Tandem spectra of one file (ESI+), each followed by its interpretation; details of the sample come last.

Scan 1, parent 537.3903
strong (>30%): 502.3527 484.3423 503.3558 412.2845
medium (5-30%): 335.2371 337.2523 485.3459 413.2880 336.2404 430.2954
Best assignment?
C30H53N2O6+; most likely C30H49NO6 as [M+NH4]+. No structure assigned. Class: Steroids and steroid derivatives. (p = 0.88). Retention 10.6 min.
Annotated peaks: m/z 412.2845 C23H40O6+•; m/z 484.3423 C30H46NO4+; m/z 502.3527 C30H48NO5+

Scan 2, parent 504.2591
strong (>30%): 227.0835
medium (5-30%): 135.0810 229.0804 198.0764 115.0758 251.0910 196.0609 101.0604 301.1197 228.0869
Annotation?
C27H38NO8+; most likely C27H37NO8 as [M+H]+. No structure assigned. (p = 0.89). Retention 10.5 min.
Annotated peaks: m/z 101.0604 C5H9O2+; m/z 115.0758 C6H11O2+; m/z 135.0810 C9H11O+; m/z 196.0609 C9H10NO4+; m/z 198.0764 C9H12NO4+; m/z 251.0910 C13H15O5+

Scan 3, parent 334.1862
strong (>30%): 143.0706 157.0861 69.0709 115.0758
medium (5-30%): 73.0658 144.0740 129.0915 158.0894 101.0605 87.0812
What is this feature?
C15H28NO7+; most likely C15H24O7 as [M+NH4]+. No structure assigned. (p = 0.86). Retention 10.6 min.
Annotated peaks: m/z 69.0709 C5H9+; m/z 73.0658 C4H9O+; m/z 87.0812 C5H11O+; m/z 101.0605 C5H9O2+; m/z 115.0758 C6H11O2+; m/z 129.0915 C7H13O2+; m/z 157.0861 C8H13O3+

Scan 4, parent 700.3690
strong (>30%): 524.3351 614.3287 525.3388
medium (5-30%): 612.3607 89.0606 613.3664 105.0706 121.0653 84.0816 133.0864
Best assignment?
Best ion formula, uncertain: C39H50N5O7+. A better scan would help confirm this. Retention 10.6 min.

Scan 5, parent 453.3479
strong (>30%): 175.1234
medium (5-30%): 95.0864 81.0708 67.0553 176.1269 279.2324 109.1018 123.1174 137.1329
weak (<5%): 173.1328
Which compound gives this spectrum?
Best ion formula, uncertain: C29H45N2O2+. (p = 0.82). Retention 10.3 min.
Annotated peaks: m/z 67.0553 C5H7+; m/z 81.0708 C6H9+; m/z 95.0864 C7H11+; m/z 109.1018 C8H13+; m/z 123.1174 C9H15+; m/z 137.1329 C10H17+; m/z 173.1328 C13H17+; m/z 175.1234 C11H15N2+; m/z 279.2324 C18H31O2+

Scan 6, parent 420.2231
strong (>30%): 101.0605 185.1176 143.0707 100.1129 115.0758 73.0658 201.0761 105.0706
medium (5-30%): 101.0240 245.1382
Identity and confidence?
Best ion formula, uncertain: C19H34NO9+. (p = 0.56). Retention 10.5 min.
Annotated peaks: m/z 73.0658 C4H9O+; m/z 100.1129 C6H14N+; m/z 101.0240 C4H5O3+; m/z 101.0605 C5H9O2+; m/z 105.0706 C8H9+; m/z 115.0758 C6H11O2+; m/z 185.1176 C10H17O3+; m/z 201.0761 C9H13O5+; m/z 245.1382 C12H21O5+

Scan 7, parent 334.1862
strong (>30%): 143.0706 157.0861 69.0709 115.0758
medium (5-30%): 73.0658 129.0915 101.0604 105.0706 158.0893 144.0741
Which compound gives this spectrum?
C15H28NO7+; most likely C15H24O7 as [M+NH4]+. No structure assigned. (p = 0.86). Retention 10.4 min.
Annotated peaks: m/z 69.0709 C5H9+; m/z 73.0658 C4H9O+; m/z 101.0604 C5H9O2+; m/z 105.0706 C8H9+; m/z 115.0758 C6H11O2+; m/z 129.0915 C7H13O2+; m/z 157.0861 C8H13O3+

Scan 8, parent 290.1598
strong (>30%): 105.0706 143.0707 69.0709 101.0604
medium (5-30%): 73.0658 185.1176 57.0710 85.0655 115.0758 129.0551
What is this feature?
C13H24NO6+; most likely C13H20O6 as [M+NH4]+. No structure assigned. (p = 0.84). Retention 10.4 min.
Annotated peaks: m/z 57.0710 C4H9+; m/z 69.0709 C5H9+; m/z 73.0658 C4H9O+; m/z 85.0655 C5H9O+; m/z 101.0604 C5H9O2+; m/z 105.0706 C8H9+; m/z 115.0758 C6H11O2+; m/z 129.0551 C6H9O3+; m/z 185.1176 C10H17O3+

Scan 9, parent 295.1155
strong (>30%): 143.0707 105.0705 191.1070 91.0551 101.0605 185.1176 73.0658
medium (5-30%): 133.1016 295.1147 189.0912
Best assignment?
C13H20NaO6+; most likely C13H20O6 as [M+Na]+. No structure assigned. (p = 0.79). Retention 10.6 min.
Annotated peaks: m/z 73.0658 C4H9O+; m/z 91.0551 C7H7+; m/z 101.0605 C5H9O2+; m/z 105.0705 C8H9+; m/z 133.1016 C10H13+; m/z 185.1176 C10H17O3+; m/z 189.0912 C12H13O2+; m/z 191.1070 C12H15O2+; m/z 295.1147 C13H20NaO6+ precursor

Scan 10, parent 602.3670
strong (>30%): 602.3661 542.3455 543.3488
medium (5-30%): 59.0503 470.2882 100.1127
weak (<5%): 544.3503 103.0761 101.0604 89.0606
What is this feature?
C32H53NNaO8+; most likely C32H53NO8 as [M+Na]+. No structure assigned. Class: Steroids and steroid derivatives. Another ion of the same compound would help confirm this. (p = 0.88). Retention 10.4 min.
Annotated peaks: m/z 59.0503 C3H7O+; m/z 100.1127 C6H14N+; m/z 103.0761 C5H11O2+; m/z 470.2882 C26H41NNaO5+; m/z 542.3455 C30H49NNaO6+; m/z 602.3661 C32H53NNaO8+ precursor

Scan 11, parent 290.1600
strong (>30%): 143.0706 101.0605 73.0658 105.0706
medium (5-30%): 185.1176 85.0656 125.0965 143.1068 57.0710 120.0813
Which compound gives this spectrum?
C13H24NO6+; most likely C13H20O6 as [M+NH4]+. No structure assigned. (p = 0.84). Retention 10.6 min.
Annotated peaks: m/z 57.0710 C4H9+; m/z 73.0658 C4H9O+; m/z 85.0656 C5H9O+; m/z 101.0605 C5H9O2+; m/z 105.0706 C8H9+; m/z 125.0965 C8H13O+; m/z 143.1068 C8H15O2+; m/z 185.1176 C10H17O3+

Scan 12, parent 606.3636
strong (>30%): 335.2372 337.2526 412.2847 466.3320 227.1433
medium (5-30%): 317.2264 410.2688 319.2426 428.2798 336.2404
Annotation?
C33H52NO9+; most likely C33H51NO9 as [M+H]+. No structure assigned. Class: Steroids and steroid derivatives. (p = 0.87). Retention 10.5 min.
Annotated peaks: m/z 227.1433 C16H19O+; m/z 317.2264 C24H29+; m/z 319.2426 C24H31+; m/z 335.2372 C24H31O+; m/z 337.2526 C24H33O+; m/z 410.2688 C26H36NO3+; m/z 412.2847 C26H38NO3+; m/z 428.2798 C26H38NO4+; m/z 466.3320 C30H44NO3+

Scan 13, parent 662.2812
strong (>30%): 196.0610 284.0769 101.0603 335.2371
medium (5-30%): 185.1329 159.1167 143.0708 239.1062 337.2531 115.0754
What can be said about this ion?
Low-mass fragments fit 159.1167 C12H15+, 101.0603 C5H9O2+. Formula candidates: C33H44NO13+ (100% of fragment height). Retention 10.5 min.

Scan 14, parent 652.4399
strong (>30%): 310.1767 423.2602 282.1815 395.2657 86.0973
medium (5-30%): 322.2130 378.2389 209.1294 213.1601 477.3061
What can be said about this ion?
C32H58N7O7+; most likely C32H54N6O7 as [M+NH4]+. No structure assigned. (p = 0.77). Retention 10.4 min.
Annotated peaks: m/z 86.0973 C5H12N+; m/z 209.1294 C11H17N2O2+; m/z 213.1601 C11H21N2O2+; m/z 282.1815 C14H24N3O3+; m/z 322.2130 C17H28N3O3+; m/z 395.2657 C20H35N4O4+

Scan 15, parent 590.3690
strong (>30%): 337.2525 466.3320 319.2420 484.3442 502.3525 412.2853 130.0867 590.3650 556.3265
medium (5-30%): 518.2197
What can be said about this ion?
C33H52NO8+; most likely C33H51NO8 as [M+H]+. No structure assigned. Class: Steroids and steroid derivatives. (p = 0.85). Retention 10.6 min.
Annotated peaks: m/z 130.0867 C6H12NO2+; m/z 319.2420 C24H31+; m/z 337.2525 C24H33O+; m/z 412.2853 C26H38NO3+; m/z 466.3320 C30H44NO3+; m/z 484.3442 C30H46NO4+; m/z 556.3265 C32H46NO7+; m/z 590.3650 C33H52NO8+ precursor
Ranked candidates for C33H51NO8 [M+H]+: CC(CCC(=O)NCC(=O)O)C1CCC2C3C(=O)CC4CC(OC(=O)CCCCCC(=O)O)CCC4(C)C3CCC12C (in silico) 10%; something else 90%

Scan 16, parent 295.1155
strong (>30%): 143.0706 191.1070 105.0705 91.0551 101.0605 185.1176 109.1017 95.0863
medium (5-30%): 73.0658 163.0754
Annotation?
C13H20NaO6+; most likely C13H20O6 as [M+Na]+. No structure assigned. (p = 0.79). Retention 10.4 min.
Annotated peaks: m/z 73.0658 C4H9O+; m/z 91.0551 C7H7+; m/z 95.0863 C7H11+; m/z 101.0605 C5H9O2+; m/z 105.0705 C8H9+; m/z 109.1017 C8H13+; m/z 163.0754 C10H11O2+; m/z 185.1176 C10H17O3+; m/z 191.1070 C12H15O2+

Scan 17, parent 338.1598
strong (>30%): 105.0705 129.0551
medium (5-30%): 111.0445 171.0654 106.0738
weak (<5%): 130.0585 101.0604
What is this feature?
C17H24NO6+; most likely C17H20O6 as [M+NH4]+. No structure assigned. (p = 0.85). Retention 10.5 min.
Annotated peaks: m/z 105.0705 C8H9+; m/z 111.0445 C6H7O2+; m/z 129.0551 C6H9O3+; m/z 171.0654 C8H11O4+

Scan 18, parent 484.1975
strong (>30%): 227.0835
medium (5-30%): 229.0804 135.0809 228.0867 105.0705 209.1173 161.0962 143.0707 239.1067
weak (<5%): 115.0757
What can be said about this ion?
Best ion formula, uncertain: C26H30NO8+. Retention 10.4 min.

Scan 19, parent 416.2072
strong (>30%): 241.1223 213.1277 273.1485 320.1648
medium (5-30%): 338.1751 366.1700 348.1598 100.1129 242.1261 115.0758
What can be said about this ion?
[M+H]+ of C23H29NO6; a weak lead is CC=C(C=C(C)C=C(C)C=CC=C(C)C(=O)C1C(=O)NC2(O)CCOC12)C(=O)OC or something close to it. (p = 0.51). Retention 10.5 min.
Annotated peaks: m/z 100.1129 C6H14N+; m/z 115.0758 C6H11O2+; m/z 213.1277 C15H17O+; m/z 241.1223 C16H17O2+; m/z 273.1485 C17H21O3+; m/z 320.1648 C21H22NO2+; m/z 338.1751 C21H24NO3+; m/z 348.1598 C22H22NO3+; m/z 366.1700 C22H24NO4+
Ranked candidates for C23H29NO6 [M+H]+: CC=C(C=C(C)C=C(C)C=CC=C(C)C(=O)C1C(=O)NC2(O)CCOC12)C(=O)OC 20%; something else 80%

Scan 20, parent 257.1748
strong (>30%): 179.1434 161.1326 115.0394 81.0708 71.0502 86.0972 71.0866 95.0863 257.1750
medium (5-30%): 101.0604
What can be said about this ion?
Low-mass fragments fit 115.0394 C5H7O3+, 101.0604 C5H9O2+, 95.0863 C7H11+, 86.0972 C5H12N+, 81.0708 C6H9+, 71.0866 C5H11+, 71.0502 C4H7O+. Commonly read as 86.0972 (leucine or isoleucine immonium), though other structures fit. Retention 10.6 min.

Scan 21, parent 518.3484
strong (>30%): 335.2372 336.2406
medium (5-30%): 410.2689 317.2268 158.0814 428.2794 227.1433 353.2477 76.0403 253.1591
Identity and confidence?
Best ion formula, uncertain: C30H48NO6+. Retention 10.4 min.

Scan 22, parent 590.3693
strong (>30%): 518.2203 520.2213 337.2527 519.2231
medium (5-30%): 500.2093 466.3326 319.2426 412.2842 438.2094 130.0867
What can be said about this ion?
Best ion formula, uncertain: C33H52NO8+. Much of the strong signal is not assigned to this ion. Retention 10.4 min.

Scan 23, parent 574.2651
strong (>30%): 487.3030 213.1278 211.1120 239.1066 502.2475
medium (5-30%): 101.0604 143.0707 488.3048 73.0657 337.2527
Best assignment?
C30H40NO10+; most likely C30H39NO10 as [M+H]+. No structure assigned. A better scan would help confirm this. (p = 0.82). Retention 10.5 min.
Annotated peaks: m/z 73.0657 C4H9O+; m/z 101.0604 C5H9O2+; m/z 211.1120 C15H15O+; m/z 213.1278 C15H17O+; m/z 239.1066 C16H15O2+; m/z 337.2527 C24H33O+; m/z 502.2475 C27H36NO8+

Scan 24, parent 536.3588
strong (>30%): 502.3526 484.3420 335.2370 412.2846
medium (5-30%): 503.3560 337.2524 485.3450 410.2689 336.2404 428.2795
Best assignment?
Best ion formula, uncertain: C30H50NO7+. A better scan would help confirm this. Retention 10.6 min.

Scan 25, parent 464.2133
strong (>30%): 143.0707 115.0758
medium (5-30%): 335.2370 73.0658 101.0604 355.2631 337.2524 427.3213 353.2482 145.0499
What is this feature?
Low-mass fragments fit 101.0604 C5H9O2+, 73.0658 C4H9O+. Retention 10.5 min.

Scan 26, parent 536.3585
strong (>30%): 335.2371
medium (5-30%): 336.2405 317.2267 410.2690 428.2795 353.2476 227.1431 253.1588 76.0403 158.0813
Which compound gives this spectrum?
C30H50NO7+; most likely C30H49NO7 as [M+H]+. No structure assigned. Much of the strong signal is not assigned to this ion. Retention 10.4 min.

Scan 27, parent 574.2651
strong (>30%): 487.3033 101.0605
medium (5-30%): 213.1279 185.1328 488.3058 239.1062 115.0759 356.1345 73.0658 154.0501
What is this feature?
C30H40NO10+; most likely C30H39NO10 as [M+H]+. No structure assigned. A better scan would help confirm this. (p = 0.84). Retention 10.6 min.
Annotated peaks: m/z 73.0658 C4H9O+; m/z 101.0605 C5H9O2+; m/z 115.0759 C6H11O2+; m/z 154.0501 C7H8NO3+; m/z 185.1328 C14H17+; m/z 213.1279 C15H17O+; m/z 239.1062 C16H15O2+; m/z 356.1345 C16H22NO8+

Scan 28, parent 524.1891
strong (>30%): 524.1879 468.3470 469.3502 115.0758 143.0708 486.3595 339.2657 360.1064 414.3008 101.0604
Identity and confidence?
Low-mass fragments fit 101.0604 C5H9O2+. Retention 10.5 min.

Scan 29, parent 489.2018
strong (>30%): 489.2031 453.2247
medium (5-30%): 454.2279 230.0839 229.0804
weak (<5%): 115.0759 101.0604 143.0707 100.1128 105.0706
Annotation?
C25H35ClNaO6+; most likely C25H35ClO6 as [M+Na]+. No structure assigned. Class: Benzene and substituted derivatives. (p = 0.83). Retention 10.5 min.
Annotated peaks: m/z 101.0604 C5H9O2+; m/z 105.0706 C8H9+; m/z 115.0759 C6H11O2+; m/z 453.2247 C25H34NaO6+; m/z 489.2031 C25H35ClNaO6+ precursor
Ranked candidates for C25H35ClO6 [M+Na]+: CC(C)(c1ccc(OCC(O)CO)cc1)c1ccc(OCC(O)COCCCCCl)cc1 (in silico) 12%; CC(C)(c1ccc(OCC(O)CCl)cc1)c1ccc(OCC(O)COCCCCO)cc1 11%; something else 77%

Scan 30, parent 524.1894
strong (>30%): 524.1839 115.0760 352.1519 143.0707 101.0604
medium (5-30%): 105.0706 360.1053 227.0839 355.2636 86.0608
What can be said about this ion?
Low-mass fragments fit 105.0706 C8H9+, 101.0604 C5H9O2+, 86.0608 C4H8NO+. Retention 10.3 min.

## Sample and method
Organism: Fusarium fujikuroi
MS platform: Q Exactive
Material: culture extract
Medium: high-nitrogen ICI medium (60 mM NH4NO3)
Treatment: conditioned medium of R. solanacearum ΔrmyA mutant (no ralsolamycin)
Project: Fusarium
